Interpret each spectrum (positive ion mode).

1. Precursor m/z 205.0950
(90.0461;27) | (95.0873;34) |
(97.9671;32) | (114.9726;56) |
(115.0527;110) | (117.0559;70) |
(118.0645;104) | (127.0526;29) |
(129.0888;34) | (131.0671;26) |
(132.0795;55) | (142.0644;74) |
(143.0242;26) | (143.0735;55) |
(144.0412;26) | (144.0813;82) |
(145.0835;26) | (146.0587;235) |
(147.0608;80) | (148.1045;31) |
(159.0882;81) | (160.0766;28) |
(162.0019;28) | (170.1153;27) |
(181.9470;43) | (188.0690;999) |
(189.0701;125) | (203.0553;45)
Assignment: Peaks explained: 188.0690 C11H10NO2+, 146.0587 C9H8NO+, 144.0813 C10H10N+, 142.0644 C10H8N+, 118.0645 C8H8N+, 115.0527 C9H7+. [M+H]+ of C11H12N2O2, probably Tryptophan, NC(Cc1c[nH]c2ccccc12)C(=O)O. Estimated probability 0.80. Retention time: 1.3 min.
Structure candidates for C11H12N2O2 [M+H]+, most likely first: Tryptophan, NC(Cc1c[nH]c2ccccc12)C(=O)O, p=0.80; none of these, p=0.20

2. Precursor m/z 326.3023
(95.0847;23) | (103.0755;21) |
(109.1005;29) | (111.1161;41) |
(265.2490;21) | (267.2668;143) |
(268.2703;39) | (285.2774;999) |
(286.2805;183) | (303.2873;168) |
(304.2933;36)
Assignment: The ion is C20H40NO2+. This scan alone may not settle the call. Estimated probability 0.93. Retention time: 1.5 min.

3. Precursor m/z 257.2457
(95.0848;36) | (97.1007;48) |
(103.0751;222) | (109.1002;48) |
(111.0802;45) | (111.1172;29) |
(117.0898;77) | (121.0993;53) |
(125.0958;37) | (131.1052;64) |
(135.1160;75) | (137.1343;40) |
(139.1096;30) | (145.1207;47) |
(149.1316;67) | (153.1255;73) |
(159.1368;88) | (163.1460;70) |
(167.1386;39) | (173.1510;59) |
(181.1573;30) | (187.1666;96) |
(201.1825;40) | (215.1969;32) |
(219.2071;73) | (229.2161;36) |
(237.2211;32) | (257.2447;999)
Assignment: Fragment formulas: 187.1666 C11H23O2+, 159.1368 C9H19O2+, 135.1160 C10H15+, 131.1052 C7H15O2+, 117.0898 C6H13O2+, 103.0751 C5H11O2+. Best ion formula, uncertain: C16H33O2+. Estimated probability 0.80. Retention time: 1.7 min.
Structure candidates for C16H32O2 [M+H]+, most likely first: Methyl pentadecanoate, CCCCCCCCCCCCCCC(=O)OC, p=0.13; none of these, p=0.87

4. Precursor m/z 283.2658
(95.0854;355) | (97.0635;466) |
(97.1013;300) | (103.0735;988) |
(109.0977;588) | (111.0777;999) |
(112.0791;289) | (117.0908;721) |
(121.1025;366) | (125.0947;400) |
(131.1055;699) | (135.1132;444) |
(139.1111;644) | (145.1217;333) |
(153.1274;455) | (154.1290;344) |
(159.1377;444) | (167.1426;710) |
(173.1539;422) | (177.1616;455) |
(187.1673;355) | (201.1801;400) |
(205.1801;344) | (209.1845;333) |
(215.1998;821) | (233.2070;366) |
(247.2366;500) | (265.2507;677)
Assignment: Best ion formula, uncertain: C18H35O2+. This scan alone may not settle the call. Estimated probability 0.74. Retention time: 1.9 min.

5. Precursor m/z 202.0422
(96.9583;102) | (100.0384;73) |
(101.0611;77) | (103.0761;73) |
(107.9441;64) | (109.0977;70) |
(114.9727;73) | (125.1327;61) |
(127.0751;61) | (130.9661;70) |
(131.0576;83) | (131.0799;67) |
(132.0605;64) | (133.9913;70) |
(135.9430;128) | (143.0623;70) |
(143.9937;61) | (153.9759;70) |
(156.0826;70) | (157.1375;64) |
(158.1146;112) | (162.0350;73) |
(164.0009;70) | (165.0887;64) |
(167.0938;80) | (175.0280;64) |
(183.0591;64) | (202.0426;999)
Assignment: Best ion formula, uncertain: C10H8N3S+. This scan alone may not settle the call. Retention time: 2.2 min.

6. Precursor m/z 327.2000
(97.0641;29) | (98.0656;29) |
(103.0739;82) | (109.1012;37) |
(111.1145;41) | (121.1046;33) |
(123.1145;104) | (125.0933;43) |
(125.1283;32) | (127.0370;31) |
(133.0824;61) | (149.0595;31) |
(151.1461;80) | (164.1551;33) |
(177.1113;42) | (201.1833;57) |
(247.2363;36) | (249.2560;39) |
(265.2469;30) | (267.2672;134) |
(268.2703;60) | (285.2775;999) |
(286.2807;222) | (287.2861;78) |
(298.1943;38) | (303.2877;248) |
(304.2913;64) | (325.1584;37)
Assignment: Best ion formula, uncertain: C14H31O8+. This scan alone may not settle the call. Some main peaks are unassigned, so the spectrum may be mixed. Retention time: 2.3 min.

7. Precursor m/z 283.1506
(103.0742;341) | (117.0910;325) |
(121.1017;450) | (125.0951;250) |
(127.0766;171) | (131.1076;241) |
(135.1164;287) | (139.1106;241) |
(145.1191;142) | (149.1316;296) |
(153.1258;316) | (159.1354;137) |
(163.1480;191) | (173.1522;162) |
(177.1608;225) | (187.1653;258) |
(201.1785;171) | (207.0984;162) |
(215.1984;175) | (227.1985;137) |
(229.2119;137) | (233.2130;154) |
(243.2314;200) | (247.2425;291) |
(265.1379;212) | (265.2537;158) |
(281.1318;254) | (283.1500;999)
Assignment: Best ion formula, uncertain: C15H23O5+. This scan alone may not settle the call. Estimated probability 0.73. Retention time: 2.5 min.

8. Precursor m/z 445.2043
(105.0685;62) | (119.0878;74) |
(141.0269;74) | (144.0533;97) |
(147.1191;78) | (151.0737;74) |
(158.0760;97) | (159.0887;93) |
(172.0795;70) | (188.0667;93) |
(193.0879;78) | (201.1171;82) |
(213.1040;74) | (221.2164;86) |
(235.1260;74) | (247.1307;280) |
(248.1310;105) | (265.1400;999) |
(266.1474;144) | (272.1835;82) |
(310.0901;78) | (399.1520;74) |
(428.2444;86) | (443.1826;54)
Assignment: Likely formula C21H32O10 ([M+H]+, ion C21H33O10+). This scan alone may not settle the call. Estimated probability 0.73. Retention time: 2.5 min.
Structure candidates for C21H32O10 [M+H]+, most likely first: dihydrophaseic acid 4-O-glucoside, CC(C=CC1(O)C2(C)COC1(C)CC(OC1OC(CO)C(O)C(O)C1O)C2)=CC(=O)O, p=0.31; none of these, p=0.69

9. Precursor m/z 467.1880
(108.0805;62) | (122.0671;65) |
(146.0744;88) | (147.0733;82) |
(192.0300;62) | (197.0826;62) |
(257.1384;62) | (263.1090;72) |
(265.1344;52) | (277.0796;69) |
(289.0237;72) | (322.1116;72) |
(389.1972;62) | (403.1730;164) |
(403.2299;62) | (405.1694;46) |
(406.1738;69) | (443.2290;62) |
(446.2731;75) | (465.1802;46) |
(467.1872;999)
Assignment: Best ion formula, uncertain: C21H32NaO10+. Another ion of the same compound would help confirm this. Retention time: 2.5 min.

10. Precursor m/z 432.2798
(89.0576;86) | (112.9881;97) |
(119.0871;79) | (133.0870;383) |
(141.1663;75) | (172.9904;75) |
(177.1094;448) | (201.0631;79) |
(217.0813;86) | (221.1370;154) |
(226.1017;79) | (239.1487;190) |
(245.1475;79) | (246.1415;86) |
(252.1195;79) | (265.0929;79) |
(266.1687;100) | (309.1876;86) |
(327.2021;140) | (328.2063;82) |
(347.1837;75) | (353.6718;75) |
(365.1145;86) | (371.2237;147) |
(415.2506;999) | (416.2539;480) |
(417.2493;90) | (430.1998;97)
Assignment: The ion is C18H42NO10+. This scan alone may not settle the call. Estimated probability 0.94. Retention time: 2.6 min.

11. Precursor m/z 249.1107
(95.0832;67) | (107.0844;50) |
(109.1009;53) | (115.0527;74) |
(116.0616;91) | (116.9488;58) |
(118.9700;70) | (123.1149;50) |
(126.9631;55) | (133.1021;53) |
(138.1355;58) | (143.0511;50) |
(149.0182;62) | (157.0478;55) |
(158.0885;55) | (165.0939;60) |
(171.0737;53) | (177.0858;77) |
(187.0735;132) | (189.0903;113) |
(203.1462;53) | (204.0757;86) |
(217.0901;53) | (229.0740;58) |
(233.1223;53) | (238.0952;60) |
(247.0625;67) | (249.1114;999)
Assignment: Best ion formula, uncertain: C14H17O4+. This scan alone may not settle the call. Retention time: 2.7 min.

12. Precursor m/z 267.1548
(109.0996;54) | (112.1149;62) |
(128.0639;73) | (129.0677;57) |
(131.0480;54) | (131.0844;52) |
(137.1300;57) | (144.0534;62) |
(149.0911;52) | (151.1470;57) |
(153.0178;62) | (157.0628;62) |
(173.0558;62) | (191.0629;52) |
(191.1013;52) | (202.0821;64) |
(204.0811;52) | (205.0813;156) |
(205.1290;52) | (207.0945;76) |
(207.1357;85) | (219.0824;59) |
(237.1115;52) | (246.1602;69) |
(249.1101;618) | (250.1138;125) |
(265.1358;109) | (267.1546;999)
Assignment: The ion is C13H24NaO4+. This scan alone may not settle the call. Retention time: 2.7 min.

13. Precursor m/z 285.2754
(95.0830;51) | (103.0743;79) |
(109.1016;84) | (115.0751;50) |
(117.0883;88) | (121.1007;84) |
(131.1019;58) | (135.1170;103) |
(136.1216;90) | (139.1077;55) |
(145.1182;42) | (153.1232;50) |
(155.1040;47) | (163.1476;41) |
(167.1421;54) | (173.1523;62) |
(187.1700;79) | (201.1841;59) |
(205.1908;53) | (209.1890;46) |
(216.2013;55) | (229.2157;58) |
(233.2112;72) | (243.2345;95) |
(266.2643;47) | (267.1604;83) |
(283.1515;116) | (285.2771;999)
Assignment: Best ion formula, uncertain: C18H37O2+. This scan alone may not settle the call. Retention time: 2.7 min.

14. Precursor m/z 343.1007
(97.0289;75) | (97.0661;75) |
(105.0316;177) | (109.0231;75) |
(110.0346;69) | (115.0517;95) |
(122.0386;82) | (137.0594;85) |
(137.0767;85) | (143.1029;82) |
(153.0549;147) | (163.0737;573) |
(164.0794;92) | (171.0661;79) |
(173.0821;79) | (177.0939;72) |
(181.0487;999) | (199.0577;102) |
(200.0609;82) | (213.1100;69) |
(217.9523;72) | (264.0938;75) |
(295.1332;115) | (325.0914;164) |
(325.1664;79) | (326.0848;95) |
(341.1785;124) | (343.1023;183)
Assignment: Likely formula C15H20O10 ([M+H-H2O]+, ion C15H19O9+). This scan alone may not settle the call. Estimated probability 0.74. Retention time: 2.8 min.
Structure candidates for C15H20O10 [M+H-H2O]+, most likely first: COc1cc(C(=O)OCC2OC(O)C(O)C(O)C2O)cc(OC)c1O, p=0.24; Benzoic acid + 1O, 2MeO, O-Hex, COc1cc(C(=O)OC2OC(CO)C(O)C(O)C2O)cc(OC)c1O, p=0.07; COc1cc(C(=O)OC2C(O)OC(CO)C(O)C2O)cc(OC)c1O, p=0.04; COc1cc(C(=O)OC2C(O)C(O)OC(CO)C2O)cc(OC)c1O (in silico), p=0.03; none of these, p=0.62

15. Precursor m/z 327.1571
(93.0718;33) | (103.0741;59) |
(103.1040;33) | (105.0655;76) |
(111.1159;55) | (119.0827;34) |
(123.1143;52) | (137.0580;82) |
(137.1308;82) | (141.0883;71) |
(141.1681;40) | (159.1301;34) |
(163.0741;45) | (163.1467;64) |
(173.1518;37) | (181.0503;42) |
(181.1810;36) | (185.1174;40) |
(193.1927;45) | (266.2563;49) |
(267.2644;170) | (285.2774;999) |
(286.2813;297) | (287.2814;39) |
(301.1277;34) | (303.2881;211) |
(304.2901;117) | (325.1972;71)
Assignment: Best ion formula, uncertain: C20H23O4+. This scan alone may not settle the call. Some main peaks are unassigned, so the spectrum may be mixed. Retention time: 3.0 min.

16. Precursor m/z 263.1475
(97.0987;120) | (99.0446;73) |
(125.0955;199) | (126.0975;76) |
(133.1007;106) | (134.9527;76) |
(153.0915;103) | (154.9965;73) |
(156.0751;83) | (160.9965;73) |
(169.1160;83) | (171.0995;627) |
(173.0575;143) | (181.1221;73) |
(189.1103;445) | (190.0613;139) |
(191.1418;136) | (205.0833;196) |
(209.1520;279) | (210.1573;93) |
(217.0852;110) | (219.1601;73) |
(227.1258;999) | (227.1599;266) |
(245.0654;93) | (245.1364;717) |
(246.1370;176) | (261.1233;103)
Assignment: Fragment formulas: 245.1364 C12H21O5+, 227.1258 C12H19O4+, 171.0995 C9H15O3+. Tentatively the lipid MG 9:1;O2 (C12H22O6, [M+H]+). Estimated probability 0.63. Retention time: 3.0 min.

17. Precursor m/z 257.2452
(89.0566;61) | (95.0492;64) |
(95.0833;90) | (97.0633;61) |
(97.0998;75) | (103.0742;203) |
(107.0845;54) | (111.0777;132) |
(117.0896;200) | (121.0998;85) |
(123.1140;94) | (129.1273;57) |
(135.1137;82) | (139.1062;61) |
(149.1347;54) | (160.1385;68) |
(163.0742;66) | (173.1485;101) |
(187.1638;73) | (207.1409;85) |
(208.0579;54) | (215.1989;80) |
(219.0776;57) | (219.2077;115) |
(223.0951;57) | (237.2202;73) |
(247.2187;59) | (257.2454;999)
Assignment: Fragment formulas: 117.0896 C6H13O2+, 103.0742 C5H11O2+. Best ion formula, uncertain: C16H33O2+. Retention time: 3.0 min.

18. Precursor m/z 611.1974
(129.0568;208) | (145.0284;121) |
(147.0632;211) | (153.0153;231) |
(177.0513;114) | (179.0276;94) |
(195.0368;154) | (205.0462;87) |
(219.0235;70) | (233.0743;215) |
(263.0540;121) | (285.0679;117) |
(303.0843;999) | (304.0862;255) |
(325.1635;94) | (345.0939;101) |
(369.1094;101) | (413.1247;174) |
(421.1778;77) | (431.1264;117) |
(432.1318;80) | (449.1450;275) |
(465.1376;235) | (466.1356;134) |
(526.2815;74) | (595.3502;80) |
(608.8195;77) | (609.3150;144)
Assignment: Assigned ions: 465.1376 C22H25O11+, 431.1264 C22H23O9+, 303.0843 C16H15O6+, 263.0540 C13H11O6+, 147.0632 C6H11O4+, 145.0284 C9H5O2+. [M+H]+ of C28H34O15; probably Hesperidin, COc1ccc(C2CC(=O)c3c(O)cc(OC4OC(COC5OC(C)C(O)C(O)C5O)C(O)C(O)C4O)cc3O2)cc1O or a near isomer. Class: Flavonoids. Estimated probability 0.87. Retention time: 3.1 min.
Structure candidates for C28H34O15 [M+H]+, most likely first: Hesperidin, COc1ccc(C2CC(=O)c3c(O)cc(OC4OC(COC5OC(C)C(O)C(O)C5O)C(O)C(O)C4O)cc3O2)cc1O, p=0.09; COc1ccc(C2CC(=O)c3c(O)cc(OC4OC(C)C(O)C(O)C4OC4OC(CO)C(O)C(O)C4O)cc3O2)cc1O, p=0.05; COc1ccc(C=CC(=O)c2c(O)cc(OC3OC(CO)C(O)C(O)C3OC3OC(C)C(O)C(O)C3O)cc2O)cc1O, p=0.05; Neohesperidin, COc1ccc(C2CC(=O)c3c(O)cc(OC4OC(CO)C(O)C(O)C4OC4OC(C)C(O)C(O)C4O)cc3O2)cc1O, p=0.04; COc1cc(O)cc(C2CC(=O)c3c(O)cc(OC4OC(CO)C(O)C(O)C4OC4OC(C)C(O)C(O)C4O)cc3O2)c1, p=0.04; none of these, p=0.73

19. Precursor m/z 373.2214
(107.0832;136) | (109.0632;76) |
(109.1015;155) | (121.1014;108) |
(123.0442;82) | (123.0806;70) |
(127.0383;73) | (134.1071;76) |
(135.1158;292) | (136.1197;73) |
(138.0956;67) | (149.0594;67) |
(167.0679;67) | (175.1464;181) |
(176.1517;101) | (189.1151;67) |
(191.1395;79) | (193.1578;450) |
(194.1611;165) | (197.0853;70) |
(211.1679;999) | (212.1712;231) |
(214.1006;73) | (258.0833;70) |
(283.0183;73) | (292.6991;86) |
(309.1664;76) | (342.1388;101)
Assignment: Main product ions: 211.1679 C13H23O2+, 193.1578 C13H21O+. Likely formula C19H32O7 ([M+H]+, ion C19H33O7+). Estimated probability 0.77. Retention time: 3.1 min.

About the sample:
Organism: Homo sapiens
Instrument: maXis
Preparation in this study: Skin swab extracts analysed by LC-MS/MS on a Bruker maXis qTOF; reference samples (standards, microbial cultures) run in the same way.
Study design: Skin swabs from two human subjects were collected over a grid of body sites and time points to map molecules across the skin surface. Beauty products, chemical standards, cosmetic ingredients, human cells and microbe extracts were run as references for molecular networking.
Material: skin swab
Data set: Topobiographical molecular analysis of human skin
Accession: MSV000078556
